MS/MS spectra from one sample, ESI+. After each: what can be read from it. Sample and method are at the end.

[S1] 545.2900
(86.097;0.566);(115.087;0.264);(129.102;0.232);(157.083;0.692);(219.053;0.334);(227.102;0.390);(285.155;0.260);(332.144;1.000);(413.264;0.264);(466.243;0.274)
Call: By mass alone: 115.087 C5H11N2O+, 86.097 C5H12N+. Often a marker: 86.097 (leucine or isoleucine immonium); isomers are possible. Formula: undetermined. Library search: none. RT = 8.3 min

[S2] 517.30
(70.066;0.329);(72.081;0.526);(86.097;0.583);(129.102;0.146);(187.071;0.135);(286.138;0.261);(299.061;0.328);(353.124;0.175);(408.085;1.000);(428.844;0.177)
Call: By mass alone: 86.097 C5H12N+, 72.081 C4H10N+, 70.066 C4H8N+. Often a marker: 86.097 (leucine or isoleucine immonium), 70.066 (proline immonium); isomers are possible. Formula: undetermined. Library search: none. RT = 8.4 min

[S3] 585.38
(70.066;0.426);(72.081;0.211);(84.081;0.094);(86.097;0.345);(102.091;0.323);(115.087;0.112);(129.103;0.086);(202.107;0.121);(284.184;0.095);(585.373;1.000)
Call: By mass alone: 129.103 C6H13N2O+, 115.087 C5H11N2O+, 86.097 C5H12N+, 84.081 C5H10N+, 72.081 C4H10N+, 70.066 C4H8N+. Often a marker: 86.097 (leucine or isoleucine immonium), 84.081 (lysine or pipecolate immonium), 70.066 (proline immonium); isomers are possible. Formula: undetermined. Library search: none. RT = 8.4 min

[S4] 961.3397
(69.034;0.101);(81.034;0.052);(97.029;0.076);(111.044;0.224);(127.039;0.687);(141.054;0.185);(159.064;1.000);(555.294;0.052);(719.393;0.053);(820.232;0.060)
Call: By mass alone: 97.029 C5H5O2+, 81.034 C5H5O+, 69.034 C4H5O+. Formula: undetermined. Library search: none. RT = 8.4 min

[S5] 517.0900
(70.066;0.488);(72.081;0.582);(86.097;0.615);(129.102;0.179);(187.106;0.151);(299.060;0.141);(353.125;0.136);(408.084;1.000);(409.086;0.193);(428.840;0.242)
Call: By mass alone: 86.097 C5H12N+, 72.081 C4H10N+, 70.066 C4H8N+. Often a marker: 86.097 (leucine or isoleucine immonium), 70.066 (proline immonium); isomers are possible. Formula: undetermined. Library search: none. RT = 8.5 min

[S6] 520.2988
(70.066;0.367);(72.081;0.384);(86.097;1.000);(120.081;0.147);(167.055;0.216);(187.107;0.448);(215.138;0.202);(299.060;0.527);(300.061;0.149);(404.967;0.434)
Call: By mass alone: 120.081 C8H10N+, 86.097 C5H12N+, 72.081 C4H10N+, 70.066 C4H8N+. Often a marker: 86.097 (leucine or isoleucine immonium), 70.066 (proline immonium); isomers are possible. Formula: undetermined. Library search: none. RT = 8.5 min

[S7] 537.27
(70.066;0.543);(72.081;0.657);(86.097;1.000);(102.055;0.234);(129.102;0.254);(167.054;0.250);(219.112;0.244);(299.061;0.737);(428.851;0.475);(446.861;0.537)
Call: By mass alone: 102.055 C4H8NO2+, 86.097 C5H12N+, 72.081 C4H10N+, 70.066 C4H8N+. Often a marker: 86.097 (leucine or isoleucine immonium), 70.066 (proline immonium); isomers are possible. Formula: undetermined. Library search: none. RT = 8.5 min

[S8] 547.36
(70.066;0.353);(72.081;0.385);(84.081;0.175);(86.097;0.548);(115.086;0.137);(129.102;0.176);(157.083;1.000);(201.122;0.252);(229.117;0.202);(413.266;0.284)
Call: By mass alone: 115.086 C5H11N2O+, 86.097 C5H12N+, 84.081 C5H10N+, 72.081 C4H10N+, 70.066 C4H8N+. Often a marker: 86.097 (leucine or isoleucine immonium), 84.081 (lysine or pipecolate immonium), 70.066 (proline immonium); isomers are possible. Formula: undetermined. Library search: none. RT = 8.5 min

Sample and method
Source: Nostoc punctiforme
Mass spectrometer: Q Exactive
Preparation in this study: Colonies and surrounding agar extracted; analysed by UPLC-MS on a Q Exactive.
Genotype: wild type
Extract: agar surrounding colonies
Strain: ATCC 29133 (PCC 73102)
Title: Nostoc punctiforme ATCC 29133
